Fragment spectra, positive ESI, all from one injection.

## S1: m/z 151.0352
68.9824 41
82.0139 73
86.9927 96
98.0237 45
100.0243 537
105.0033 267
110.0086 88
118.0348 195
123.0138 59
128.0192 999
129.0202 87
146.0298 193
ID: Probably not a sample metabolite as such: magnesium adduct ion, MgC5H7N2O2+. Estimated probability 0.79. Retention time: 0.2 min.

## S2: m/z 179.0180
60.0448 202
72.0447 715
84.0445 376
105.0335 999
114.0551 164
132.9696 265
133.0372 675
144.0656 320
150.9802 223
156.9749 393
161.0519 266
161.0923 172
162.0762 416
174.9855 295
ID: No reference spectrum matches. Formula: undetermined. Retention time: 0.2 min.

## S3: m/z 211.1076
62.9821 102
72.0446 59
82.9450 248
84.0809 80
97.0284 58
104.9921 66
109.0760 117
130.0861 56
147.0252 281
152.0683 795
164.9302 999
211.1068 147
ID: Ion formula C10H15N2O3+; adduct and structure open. This scan alone may not settle the call. Much of the strong signal is not assigned to this ion. Retention time: 0.2 min.

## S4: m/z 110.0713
56.0500 35 C3H6N+
56.9653 20
61.0401 102
68.0499 105 C4H6N+
77.0130 99
81.0448 33 C4H5N2+
82.0653 35
83.0605 479 C4H7N2+
86.0181 45
90.0351 43
93.0448 346 C5H5N2+
98.0238 72
110.0714 999 C5H8N3+ (precursor)
ID: Likely formula C5H7N3 ([M+H]+, ion C5H8N3+). Estimated probability 0.87. Retention time: 0.2 min.
Structure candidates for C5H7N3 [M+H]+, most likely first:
  2-(1H-imidazol-5-yl)ethenamine, NC=Cc1cnc[nH]1: 0.06
  3,4-diaminopyridine, N=c1cc[nH]cc1N: 0.04
  other: 0.90

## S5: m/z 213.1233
70.0654 107 C4H8N+
76.0759 45 C3H10NO+
96.9218 162
124.0870 56
136.0482 57
138.0550 999 C7H8NO2+
213.1235 59 C10H17N2O3+ (precursor)
ID: Likely formula C10H16N2O3 ([M+H]+, ion C10H17N2O3+). This scan alone may not settle the call. Estimated probability 0.86. Retention time: 0.3 min.
Structure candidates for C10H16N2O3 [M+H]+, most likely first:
  Pro-Pro, O=C(O)C1CCCN1C(=O)C1CCCN1: 0.28
  other: 0.72

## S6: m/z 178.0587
62.9821 147
102.0914 298
118.9717 89
120.9874 43
133.0238 39
133.0373 245 C5H6N2NaO+
134.0190 63
135.0026 67
136.0482 768 C4H7N3NaO+
137.0523 79
160.0971 47
178.0588 999 C6H9N3NaO2+ (precursor)
ID: Likely histidine, NC(Cc1c[nH]cn1)C(=O)O (C6H9N3O2, [M+Na]+). Likely class: Carboxylic acids and derivatives. Estimated probability 0.77. Retention time: 0.3 min.
Structure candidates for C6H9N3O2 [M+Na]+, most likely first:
  histidine, NC(Cc1c[nH]cn1)C(=O)O: 0.77
  NC(Cc1cn2n1C2)C(=O)O: 0.03
  other: 0.20

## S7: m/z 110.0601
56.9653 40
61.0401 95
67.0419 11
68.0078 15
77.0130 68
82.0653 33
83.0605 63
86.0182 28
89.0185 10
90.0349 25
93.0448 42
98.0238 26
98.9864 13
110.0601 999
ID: Ion formula probably C6H8NO+. Retention time: 0.3 min.

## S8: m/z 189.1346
58.0656 57 C3H8N+
59.0734 44
60.0812 83 C3H10N+
72.0810 182 C4H10N+
76.0759 999 C3H10NO+
84.0809 236 C5H10N+
100.0757 148 C5H10NO+
114.0913 67 C6H12NO+
130.0863 186 C6H12NO2+
147.0251 74
171.1492 156
ID: Ion formula probably C7H17N4O2+. Estimated probability 0.79. Retention time: 0.3 min.

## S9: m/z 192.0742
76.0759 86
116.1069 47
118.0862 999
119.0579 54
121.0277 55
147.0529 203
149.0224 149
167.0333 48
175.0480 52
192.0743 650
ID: Ion formula C7H11N3NaO2+; adduct and structure open. Much of the strong signal is not assigned to this ion. Retention time: 0.3 min.

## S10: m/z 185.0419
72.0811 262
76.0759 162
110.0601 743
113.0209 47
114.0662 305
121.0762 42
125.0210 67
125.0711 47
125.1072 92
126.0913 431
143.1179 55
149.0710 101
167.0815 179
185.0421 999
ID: Ion formula probably C6H10NaO5+. This scan alone may not settle the call. Much of the strong signal is not assigned to this ion. Retention time: 0.3 min.

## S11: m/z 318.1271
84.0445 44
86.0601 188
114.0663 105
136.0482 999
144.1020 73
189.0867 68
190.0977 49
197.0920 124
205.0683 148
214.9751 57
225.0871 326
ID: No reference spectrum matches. Tentative formulas, best first: C10H21N3NaO7+, score 0.11. By mass alone: 114.0663 C4H8N3O+, 86.0601 C4H8NO+. Retention time: 0.3 min.

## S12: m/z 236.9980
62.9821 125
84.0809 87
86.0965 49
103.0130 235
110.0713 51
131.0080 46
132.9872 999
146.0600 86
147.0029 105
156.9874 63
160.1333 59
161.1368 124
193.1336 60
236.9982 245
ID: Likely inorganic or metal-containing ion. This scan alone may not settle the call. Estimated probability 0.78. Retention time: 0.3 min.

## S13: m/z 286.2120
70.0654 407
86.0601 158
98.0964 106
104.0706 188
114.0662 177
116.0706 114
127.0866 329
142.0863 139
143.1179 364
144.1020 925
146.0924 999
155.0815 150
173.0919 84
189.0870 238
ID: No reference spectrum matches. Tentative formulas, best first: C14H28N3O3+, score 0.43. By mass alone: 173.0919 C7H13N2O3+, 155.0815 C7H11N2O2+, 146.0924 C5H12N3O2+, 144.1020 C7H14NO2+, 143.1179 C7H15N2O+, 142.0863 C7H12NO2+, 127.0866 C6H11N2O+, 116.0706 C5H10NO2+, 114.0662 C4H8N3O+, 104.0706 C4H10NO2+, 98.0964 C6H12N+, 86.0601 C4H8NO+, 70.0654 C4H8N+. Retention time: 0.3 min.

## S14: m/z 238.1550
84.0809 171 C5H10N+
109.0761 90 C6H9N2+
146.0601 378 C9H8NO+
147.0637 102
151.0843 179
152.0683 54
162.0221 65
175.1231 48 C11H15N2+
193.1336 999 C11H17N2O+
194.1375 57
197.0896 51
220.0838 59
221.1282 55 C12H17N2O2+
238.1552 856 C12H20N3O2+ (precursor)
ID: Likely formula C12H19N3O2 ([M+H]+, ion C12H20N3O2+). Estimated probability 0.82. Retention time: 0.4 min.
Structure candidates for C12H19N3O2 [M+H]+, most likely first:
  2-amino-6-(pyridin-2-ylmethylamino)hexanoic acid, NC(CCCCNCc1ccccn1)C(=O)O: 0.43
  other: 0.57

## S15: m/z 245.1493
70.0654 43 C4H8N+
86.0602 115 C4H8NO+
86.0965 592 C5H12N+
116.0706 53 C5H10NO2+
132.0656 999 C5H10NO3+
158.0813 53 C7H12NO3+
245.1471 192 C11H21N2O4+ (precursor)
ID: Tentatively CC(C)CC(N)C(=O)N1CC(O)CC1C(=O)O or a related isomer (C11H20N2O4, [M+H]+). Likely class: Carboxylic acids and derivatives. Estimated probability 0.70. Retention time: 0.4 min.
Structure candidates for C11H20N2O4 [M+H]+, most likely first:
  CC(C)CC(N)C(=O)N1CC(O)CC1C(=O)O: 0.70
  isoleucyl-hydroxyproline, CCC(C)C(N)C(=O)N1CC(O)CC1C(=O)O: 0.13
  other: 0.17

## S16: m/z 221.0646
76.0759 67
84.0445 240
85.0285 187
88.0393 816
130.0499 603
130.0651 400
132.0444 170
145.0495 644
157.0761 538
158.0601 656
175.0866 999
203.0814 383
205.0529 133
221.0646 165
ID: Ion formula C7H10N4NaO3+; adduct and structure open. Another ion of the same compound would help confirm this. Much of the strong signal is not assigned to this ion. Retention time: 0.4 min.

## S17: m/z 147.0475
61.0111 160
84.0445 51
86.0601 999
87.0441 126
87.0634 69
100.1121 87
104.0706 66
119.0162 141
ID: Ion formula C6H11O2S+; adduct and structure open. Another ion of the same compound would help confirm this. Much of the strong signal is not assigned to this ion. Retention time: 0.4 min.

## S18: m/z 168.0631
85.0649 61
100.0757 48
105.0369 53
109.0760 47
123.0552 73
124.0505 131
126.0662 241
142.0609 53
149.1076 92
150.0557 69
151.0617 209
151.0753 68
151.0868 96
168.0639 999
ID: Ion formula probably C6H11NNaO3+. Another ion of the same compound would help confirm this. Retention time: 0.4 min.

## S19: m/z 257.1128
70.0654 85 C4H8N+
82.0652 67 C5H8N+
84.0809 44 C5H10N+
90.9766 34
108.0444 278 C6H6NO+
110.0712 54
112.0506 215
114.0662 96
125.0710 590 C6H9N2O+
144.1020 188 C7H14NO2+
149.0235 64 C8H5O3+
159.0415 42
240.0867 422 C11H14NO5+
257.1136 999 C11H17N2O5+ (precursor)
ID: Likely formula C11H16N2O5 ([M+H]+, ion C11H17N2O5+). Estimated probability 0.80. Retention time: 0.4 min.
Structure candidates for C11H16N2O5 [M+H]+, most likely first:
  1-(beta-Ribofuranosyl)-1,4-dihydronicotinamide, NC(=O)C1=CN(C2OC(CO)C(O)C2O)C=CC1: 0.45
  other: 0.55

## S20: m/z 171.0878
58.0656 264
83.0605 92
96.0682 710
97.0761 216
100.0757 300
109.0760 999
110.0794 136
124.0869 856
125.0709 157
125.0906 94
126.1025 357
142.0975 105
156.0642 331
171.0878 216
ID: Ion formula C6H11N4O2+; adduct and structure open. Retention time: 0.4 min.

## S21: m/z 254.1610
84.0809 45 C5H10N+
142.0863 45 C7H12NO2+
150.1026 57 C8H12N3+
166.0952 119
167.1180 75 C9H15N2O+
194.1289 130 C10H16N3O+
195.1129 999 C10H15N2O2+
196.1163 48
237.0848 99
237.1351 51 C11H17N4O2+
254.1617 737 C11H20N5O2+ (precursor)
ID: Tentatively Verpacamide A, NC(N)=NCCCC1NC(=O)C2CCCN2C1=O or a related isomer (C11H19N5O2, [M+H]+). Likely class: Carboxylic acids and derivatives. Estimated probability 0.57. Retention time: 0.4 min.
Structure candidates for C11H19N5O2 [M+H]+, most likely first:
  Verpacamide A, NC(N)=NCCCC1NC(=O)C2CCCN2C1=O: 0.57
  other: 0.43

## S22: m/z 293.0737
72.0810 69 C4H10N+
76.0759 250 C3H10NO+
114.0663 60
147.0442 50 C9H7O2+
161.0323 999 C6H6N2NaO2+
161.0709 390 C9H9N2O+
180.0881 65
204.1022 74
233.0921 45
293.0742 645 C11H14N2NaO6+ (precursor)
ID: Ion formula probably C11H14N2NaO6+. Estimated probability 0.51. Retention time: 0.4 min.

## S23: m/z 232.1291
60.0449 63 C2H6NO+
70.0290 61 C3H4NO+
70.0655 90 C4H8N+
72.0811 211 C4H10N+
84.0809 983 C5H10N+
118.0863 170 C5H12NO2+
126.0914 173 C7H12NO+
127.0866 508 C6H11N2O+
128.0706 999 C6H10NO2+
129.1022 88 C6H13N2O+
173.0923 670 C7H13N2O3+
187.1078 182 C8H15N2O3+
197.0922 92 C9H13N2O3+
215.1029 343 C9H15N2O4+
ID: Tentatively N-acetylhomocitrulline, CC(=O)NC(CCCCNC(N)=O)C(=O)O (C9H17N3O4, [M+H]+). Likely class: Carboxylic acids and derivatives. Estimated probability 0.57. Retention time: 0.4 min.
Structure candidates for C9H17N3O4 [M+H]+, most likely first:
  N-acetylhomocitrulline, CC(=O)NC(CCCCNC(N)=O)C(=O)O: 0.57
  6-acetamido-2-(carbamoylamino)hexanoic acid, CC(=O)NCCCCC(NC(N)=O)C(=O)O: 0.04
  other: 0.39

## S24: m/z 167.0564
120.0809 14
124.0506 263 C5H6N3O+
142.0612 116
149.0456 14 C6H5N4O+
149.1074 31
150.0299 33 C6H4N3O2+
167.0565 999 C6H7N4O2+ (precursor)
ID: Ion formula probably C6H7N4O2+. This scan alone may not settle the call. Estimated probability 0.84. Retention time: 0.4 min.
Structure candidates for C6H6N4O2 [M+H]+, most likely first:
  3-Methylxanthine, Cn1c(=O)[nH]c(=O)c2[nH]cnc21: 0.06
  9-Methylxanthine, Cn1cnc2c(=O)[nH]c(=O)[nH]c21: 0.06
  7-methylxanthine, Cn1cnc2nc(O)nc(O)c21: 0.05
  other: 0.83

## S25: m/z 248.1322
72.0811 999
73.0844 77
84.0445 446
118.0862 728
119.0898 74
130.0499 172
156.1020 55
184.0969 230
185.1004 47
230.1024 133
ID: Tentatively gamma-glutamylvaline, CC(C)C(NC(=O)CCC(N)C(=O)O)C(=O)O (C10H18N2O5, [M+H]+). Likely class: Carboxylic acids and derivatives. What was isolated is the M+1 isotope of that ion. Estimated probability 0.63. Retention time: 0.5 min.

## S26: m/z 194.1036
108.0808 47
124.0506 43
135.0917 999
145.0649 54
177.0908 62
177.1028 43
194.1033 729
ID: Likely formula C8H11N5O ([M+H]+, ion C8H12N5O+). Retention time: 0.5 min.

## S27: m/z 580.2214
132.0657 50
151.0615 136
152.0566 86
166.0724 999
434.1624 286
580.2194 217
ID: Ion formula C22H39NNaO15+; adduct and structure open. Another ion of the same compound would help confirm this. Retention time: 0.5 min.

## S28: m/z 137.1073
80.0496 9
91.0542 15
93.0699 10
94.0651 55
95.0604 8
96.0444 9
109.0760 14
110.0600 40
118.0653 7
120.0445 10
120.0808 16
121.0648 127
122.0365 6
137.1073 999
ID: Ion formula C8H13N2+; adduct and structure open. Retention time: 0.5 min.

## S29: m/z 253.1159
84.0809 47 C5H10N+
114.0662 72
120.0808 207 C8H10N+
136.0757 61 C8H10NO+
137.0458 192
138.0501 56
148.0867 32
165.0999 427 C7H14N2NaO+
166.0840 111 C7H13NNaO2+
193.0969 138 C10H13N2O2+
195.1128 65 C10H15N2O2+
211.1051 56 C8H16N2NaO3+
235.1041 39 C10H16N2NaO3+
253.1160 999 C10H18N2NaO4+ (precursor)
ID: Likely formula C10H18N2O4 ([M+Na]+, ion C10H18N2NaO4+). Estimated probability 0.80. Retention time: 0.5 min.
Structure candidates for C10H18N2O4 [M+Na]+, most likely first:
  N,N'-Diacetyl-lysine, CC(=O)NCCCCC(NC(C)=O)C(=O)O: 0.49
  other: 0.51

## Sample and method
Sample origin: Homo sapiens
Instrument: Q Exactive
Material: urine
Method: C18 RP-UHPLC, positive mode, Q Exactive
Project: IIN - Seed Urine Data
